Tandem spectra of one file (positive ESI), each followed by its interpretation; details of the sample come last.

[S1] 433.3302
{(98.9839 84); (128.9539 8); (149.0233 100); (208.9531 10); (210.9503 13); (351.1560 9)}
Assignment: Best ion formula, uncertain: C27H45O4+. Retention 909 s.

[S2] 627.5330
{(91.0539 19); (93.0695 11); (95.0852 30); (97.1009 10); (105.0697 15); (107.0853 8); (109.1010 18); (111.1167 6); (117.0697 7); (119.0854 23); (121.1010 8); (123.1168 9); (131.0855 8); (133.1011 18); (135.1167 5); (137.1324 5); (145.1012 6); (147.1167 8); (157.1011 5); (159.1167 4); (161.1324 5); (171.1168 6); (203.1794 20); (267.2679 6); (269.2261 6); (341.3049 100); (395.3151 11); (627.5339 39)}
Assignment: Best ion formula, uncertain: C41H71O4+. Retention 1011 s.
Assigned peaks: m/z 627.5339 C41H71O4+ precursor | m/z 395.3151 C24H43O4+ | m/z 341.3049 C21H41O3+ | m/z 269.2261 C20H29+ | m/z 267.2679 C18H35O+ | m/z 203.1794 C15H23+ | m/z 171.1168 C13H15+ | m/z 161.1324 C12H17+ | m/z 159.1167 C12H15+ | m/z 157.1011 C12H13+ | m/z 147.1167 C11H15+ | m/z 145.1012 C11H13+ | m/z 137.1324 C10H17+ | m/z 135.1167 C10H15+ | m/z 133.1011 C10H13+ | m/z 131.0855 C10H11+ | m/z 123.1168 C9H15+ | m/z 121.1010 C9H13+ | m/z 119.0854 C9H11+ | m/z 117.0697 C9H9+ | m/z 111.1167 C8H15+ | m/z 109.1010 C8H13+ | m/z 107.0853 C8H11+ | m/z 105.0697 C8H9+ | m/z 97.1009 C7H13+ | m/z 95.0852 C7H11+ | m/z 93.0695 C7H9+ | m/z 91.0539 C7H7+

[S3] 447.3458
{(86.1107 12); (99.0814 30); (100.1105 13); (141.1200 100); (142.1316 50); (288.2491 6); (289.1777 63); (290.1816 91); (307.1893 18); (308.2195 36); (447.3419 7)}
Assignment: Best ion formula, uncertain: C28H47O4+. A better scan would help confirm this. Much of the strong signal is not assigned to this ion. Retention 912 s.

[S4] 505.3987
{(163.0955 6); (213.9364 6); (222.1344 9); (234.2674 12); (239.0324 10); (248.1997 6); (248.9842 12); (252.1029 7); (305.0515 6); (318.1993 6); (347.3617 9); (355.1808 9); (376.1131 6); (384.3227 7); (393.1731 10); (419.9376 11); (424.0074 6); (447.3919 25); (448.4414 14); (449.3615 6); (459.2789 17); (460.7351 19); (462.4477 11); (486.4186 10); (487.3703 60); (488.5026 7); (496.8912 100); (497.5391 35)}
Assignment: Likely siloxane background ion. A better scan would help confirm this. Estimated probability 0.93. Retention 925 s.

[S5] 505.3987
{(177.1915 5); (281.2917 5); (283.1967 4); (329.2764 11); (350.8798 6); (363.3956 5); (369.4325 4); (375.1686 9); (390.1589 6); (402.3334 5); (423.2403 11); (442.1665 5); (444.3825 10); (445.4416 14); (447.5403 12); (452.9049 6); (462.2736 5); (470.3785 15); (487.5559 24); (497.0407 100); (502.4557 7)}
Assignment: Likely siloxane background ion. A better scan would help confirm this. Estimated probability 0.93. Retention 939 s.

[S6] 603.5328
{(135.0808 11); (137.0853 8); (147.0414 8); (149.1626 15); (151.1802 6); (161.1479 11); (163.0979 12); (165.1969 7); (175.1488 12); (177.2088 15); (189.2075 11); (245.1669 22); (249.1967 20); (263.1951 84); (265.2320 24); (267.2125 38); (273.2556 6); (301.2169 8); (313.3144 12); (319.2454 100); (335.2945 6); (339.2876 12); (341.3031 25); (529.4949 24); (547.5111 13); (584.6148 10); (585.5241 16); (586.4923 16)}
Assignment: Ion formula C39H71O4+; adduct and structure open. A better scan would help confirm this. Retention 1038 s.

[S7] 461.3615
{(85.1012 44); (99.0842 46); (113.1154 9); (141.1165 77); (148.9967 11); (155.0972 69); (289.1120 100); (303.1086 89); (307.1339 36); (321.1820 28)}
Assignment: Ion formula C29H49O4+; adduct and structure open. A better scan would help confirm this. Much of the strong signal is not assigned to this ion. Retention 987 s.

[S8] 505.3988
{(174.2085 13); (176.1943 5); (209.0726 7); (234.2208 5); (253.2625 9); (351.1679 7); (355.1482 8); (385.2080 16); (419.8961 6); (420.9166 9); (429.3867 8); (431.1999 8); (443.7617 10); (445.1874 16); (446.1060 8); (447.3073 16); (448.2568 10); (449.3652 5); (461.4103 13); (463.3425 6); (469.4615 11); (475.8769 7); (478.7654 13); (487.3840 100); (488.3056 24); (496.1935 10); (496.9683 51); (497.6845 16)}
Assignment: Best ion formula, uncertain: C30H53N2O4+. A better scan would help confirm this. Retention 899 s.

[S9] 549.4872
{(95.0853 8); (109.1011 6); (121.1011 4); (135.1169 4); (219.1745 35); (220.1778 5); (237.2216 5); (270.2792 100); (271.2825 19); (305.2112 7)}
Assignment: Ion formula C35H65O4+; adduct and structure open. A better scan would help confirm this. Retention 873 s.

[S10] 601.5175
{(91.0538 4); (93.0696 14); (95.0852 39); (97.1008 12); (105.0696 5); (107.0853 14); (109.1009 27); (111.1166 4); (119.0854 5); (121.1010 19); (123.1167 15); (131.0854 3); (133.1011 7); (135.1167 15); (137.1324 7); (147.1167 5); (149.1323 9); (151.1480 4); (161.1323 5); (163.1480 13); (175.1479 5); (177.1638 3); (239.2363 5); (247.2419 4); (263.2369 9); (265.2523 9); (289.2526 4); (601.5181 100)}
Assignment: C39H69O4+; most likely C39H70O5 as [M+H-H2O]+. No structure assigned. Estimated probability 0.83. Retention 931 s.
Assigned peaks: m/z 601.5181 C39H69O4+ precursor | m/z 289.2526 C20H33O+ | m/z 265.2523 C18H33O+ | m/z 263.2369 C18H31O+ | m/z 247.2419 C18H31+ | m/z 239.2363 C16H31O+ | m/z 177.1638 C13H21+ | m/z 175.1479 C13H19+ | m/z 163.1480 C12H19+ | m/z 161.1323 C12H17+ | m/z 151.1480 C11H19+ | m/z 149.1323 C11H17+ | m/z 147.1167 C11H15+ | m/z 137.1324 C10H17+ | m/z 135.1167 C10H15+ | m/z 133.1011 C10H13+ | m/z 131.0854 C10H11+ | m/z 123.1167 C9H15+ | m/z 121.1010 C9H13+ | m/z 119.0854 C9H11+ | m/z 111.1166 C8H15+ | m/z 109.1009 C8H13+ | m/z 107.0853 C8H11+ | m/z 105.0696 C8H9+ | m/z 97.1008 C7H13+ | m/z 95.0852 C7H11+ | m/z 93.0696 C7H9+ | m/z 91.0538 C7H7+

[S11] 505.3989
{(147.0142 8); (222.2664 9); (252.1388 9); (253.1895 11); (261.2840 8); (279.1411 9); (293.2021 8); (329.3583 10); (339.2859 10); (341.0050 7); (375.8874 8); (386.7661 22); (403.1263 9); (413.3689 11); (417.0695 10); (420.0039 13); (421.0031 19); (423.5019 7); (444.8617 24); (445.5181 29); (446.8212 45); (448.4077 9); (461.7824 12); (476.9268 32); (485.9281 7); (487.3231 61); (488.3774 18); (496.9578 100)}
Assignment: Likely siloxane background ion. A better scan would help confirm this. Estimated probability 0.93. Retention 912 s.

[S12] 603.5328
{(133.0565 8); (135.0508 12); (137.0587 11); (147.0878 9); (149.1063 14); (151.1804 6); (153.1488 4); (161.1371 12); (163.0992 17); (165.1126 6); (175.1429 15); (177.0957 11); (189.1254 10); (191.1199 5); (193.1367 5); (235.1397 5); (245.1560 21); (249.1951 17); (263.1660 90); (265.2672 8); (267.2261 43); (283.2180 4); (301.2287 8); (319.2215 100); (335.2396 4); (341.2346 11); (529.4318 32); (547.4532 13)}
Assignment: Best ion formula, uncertain: C39H71O4+. Retention 1025 s.

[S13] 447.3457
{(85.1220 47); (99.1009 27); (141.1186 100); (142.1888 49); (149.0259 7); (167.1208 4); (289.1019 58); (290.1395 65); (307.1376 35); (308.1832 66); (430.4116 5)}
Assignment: Ion formula C28H47O4+; adduct and structure open. A better scan would help confirm this. Much of the strong signal is not assigned to this ion. Retention 893 s.

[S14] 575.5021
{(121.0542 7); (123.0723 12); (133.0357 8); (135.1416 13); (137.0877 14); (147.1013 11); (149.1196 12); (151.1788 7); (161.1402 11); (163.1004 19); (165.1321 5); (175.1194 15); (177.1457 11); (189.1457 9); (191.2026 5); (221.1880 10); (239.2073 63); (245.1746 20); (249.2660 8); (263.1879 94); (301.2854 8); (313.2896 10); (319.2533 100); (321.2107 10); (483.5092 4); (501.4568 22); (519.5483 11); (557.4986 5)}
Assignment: Best ion formula, uncertain: C37H67O4+. A better scan would help confirm this. Much of the strong signal is not assigned to this ion. Retention 895 s.

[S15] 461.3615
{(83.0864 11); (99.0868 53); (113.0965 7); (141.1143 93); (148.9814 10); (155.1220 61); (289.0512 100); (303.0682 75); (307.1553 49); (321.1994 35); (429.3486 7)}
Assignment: Ion formula C29H49O4+; adduct and structure open. A better scan would help confirm this. Much of the strong signal is not assigned to this ion. Retention 965 s.

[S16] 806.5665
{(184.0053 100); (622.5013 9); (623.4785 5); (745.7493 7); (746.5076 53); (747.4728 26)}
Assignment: Best ion formula, uncertain: C46H81NO8P+. Much of the strong signal is not assigned to this ion. Retention 1040 s.

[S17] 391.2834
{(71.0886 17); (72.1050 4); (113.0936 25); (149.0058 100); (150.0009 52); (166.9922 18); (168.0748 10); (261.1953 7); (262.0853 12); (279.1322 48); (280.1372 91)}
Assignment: Ion formula C24H39O4+; adduct and structure open. A better scan would help confirm this. Much of the strong signal is not assigned to this ion. Retention 897 s.

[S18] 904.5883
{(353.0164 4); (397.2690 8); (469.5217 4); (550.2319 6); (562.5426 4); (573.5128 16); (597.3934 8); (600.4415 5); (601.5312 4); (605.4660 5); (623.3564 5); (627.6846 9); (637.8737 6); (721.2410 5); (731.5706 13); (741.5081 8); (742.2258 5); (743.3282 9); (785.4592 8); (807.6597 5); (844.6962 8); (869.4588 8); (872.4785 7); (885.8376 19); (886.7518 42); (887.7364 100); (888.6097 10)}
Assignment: Best ion formula, uncertain: C47H87NO13P+. Much of the strong signal is not assigned to this ion. Retention 1014 s.

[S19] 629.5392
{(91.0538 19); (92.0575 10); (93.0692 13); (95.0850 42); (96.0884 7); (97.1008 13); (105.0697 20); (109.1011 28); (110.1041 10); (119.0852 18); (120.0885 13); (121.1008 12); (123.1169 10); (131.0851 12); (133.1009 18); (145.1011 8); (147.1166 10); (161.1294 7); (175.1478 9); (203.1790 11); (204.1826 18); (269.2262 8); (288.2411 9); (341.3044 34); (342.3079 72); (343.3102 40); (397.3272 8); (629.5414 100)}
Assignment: Best ion formula, uncertain: C41H71O4+. What was isolated is the M+2 isotope of that ion. Estimated probability 0.84. Retention 1018 s.

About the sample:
Organism: Homo sapiens
Material: plasma
Extract: modified Folch chloroform/methanol
Method: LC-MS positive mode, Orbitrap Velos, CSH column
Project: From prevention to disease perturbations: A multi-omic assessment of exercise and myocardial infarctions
